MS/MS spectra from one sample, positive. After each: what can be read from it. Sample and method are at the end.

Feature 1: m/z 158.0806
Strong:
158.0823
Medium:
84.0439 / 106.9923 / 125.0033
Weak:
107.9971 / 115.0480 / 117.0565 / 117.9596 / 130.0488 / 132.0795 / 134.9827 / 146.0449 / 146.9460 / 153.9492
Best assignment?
Tentative composition C7H12NO3+. This scan alone may not settle the call. Eluted at 1.1 min.

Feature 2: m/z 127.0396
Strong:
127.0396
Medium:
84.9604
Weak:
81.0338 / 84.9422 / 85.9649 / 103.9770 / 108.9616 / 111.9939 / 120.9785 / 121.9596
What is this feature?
Tentative composition C6H7O3+. This scan alone may not settle the call. Eluted at 1.2 min.

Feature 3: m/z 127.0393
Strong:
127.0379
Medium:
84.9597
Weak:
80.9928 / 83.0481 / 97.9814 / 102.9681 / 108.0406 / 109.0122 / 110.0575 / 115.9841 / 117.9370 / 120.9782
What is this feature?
Likely inorganic or metal-containing ion. (p = 0.80). Eluted at 1.3 min.

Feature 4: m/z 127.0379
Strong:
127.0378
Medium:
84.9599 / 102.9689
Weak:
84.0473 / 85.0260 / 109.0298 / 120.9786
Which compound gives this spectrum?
Likely inorganic or metal-containing ion. (p = 0.80). Eluted at 1.5 min.

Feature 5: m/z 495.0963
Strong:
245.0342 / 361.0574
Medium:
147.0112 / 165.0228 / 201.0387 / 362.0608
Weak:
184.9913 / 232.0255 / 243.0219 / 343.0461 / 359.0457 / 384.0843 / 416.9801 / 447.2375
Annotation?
Formula candidates: C22H23O11S+ 0.37. Eluted at 1.5 min.

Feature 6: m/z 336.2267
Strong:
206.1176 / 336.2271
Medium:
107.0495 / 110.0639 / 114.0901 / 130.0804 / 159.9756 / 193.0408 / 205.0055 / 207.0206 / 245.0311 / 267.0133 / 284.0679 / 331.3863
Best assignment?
Tentative composition C18H30N3O3+. This scan alone may not settle the call. Much of the strong signal is not assigned to this ion. Eluted at 1.5 min.

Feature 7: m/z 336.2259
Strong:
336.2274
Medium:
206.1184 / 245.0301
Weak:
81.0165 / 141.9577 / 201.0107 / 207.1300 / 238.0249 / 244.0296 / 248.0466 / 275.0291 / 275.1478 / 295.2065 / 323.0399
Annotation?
Tentative composition C18H30N3O3+. This scan alone may not settle the call. Eluted at 1.5 min.

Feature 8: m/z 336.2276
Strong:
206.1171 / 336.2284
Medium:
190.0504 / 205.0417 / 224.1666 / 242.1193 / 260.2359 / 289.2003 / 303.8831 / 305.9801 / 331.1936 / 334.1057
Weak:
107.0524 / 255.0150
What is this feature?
The ion is C18H30N3O3+. This scan alone may not settle the call. Much of the strong signal is not assigned to this ion. Eluted at 1.5 min.

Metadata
Source: Homo sapiens
MS platform: impact
Study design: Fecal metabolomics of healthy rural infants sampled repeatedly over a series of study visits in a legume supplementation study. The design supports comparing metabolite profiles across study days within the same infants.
This injection: method: C18 reverse phase, ESI positive, Maxis Impact HD; time: day 2; clinical group: healthy; extract: ethanol-water (9:1); material: feces
Title: Malawi Legume Study
